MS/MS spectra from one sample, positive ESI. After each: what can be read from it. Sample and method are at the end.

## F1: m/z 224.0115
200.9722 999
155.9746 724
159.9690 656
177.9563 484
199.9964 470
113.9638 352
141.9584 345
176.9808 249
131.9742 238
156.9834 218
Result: Likely iron adduct ion: FeC7H10N3O2+. A better scan would help confirm this. Estimated probability 0.85. Retention 120 s.

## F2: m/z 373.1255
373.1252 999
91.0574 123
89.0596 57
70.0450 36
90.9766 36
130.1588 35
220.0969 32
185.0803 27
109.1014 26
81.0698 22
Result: Small ions: 130.1588 C8H20N+, 109.1014 C8H13+, 89.0596 C4H9O2+, 81.0698 C6H9+. Retention 120 s.

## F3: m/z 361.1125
181.0494 999 C9H9O4+ (C6H12O6 lost)
232.0758 184
250.0861 169
74.0964 155
182.0527 47
199.0597 44 C9H11O5+ (C6H10O5 lost)
146.0984 43
155.0702 41 C8H11O3+
85.0283 38
325.0923 35
Result: C15H21O10+; most likely C15H20O10 as [M+H]+. No structure assigned. Estimated probability 0.76. Retention 121 s.

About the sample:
Instrument: Q Exactive
Run type: blank
Method: C18 positive ESI Q Exactive Plus
Project: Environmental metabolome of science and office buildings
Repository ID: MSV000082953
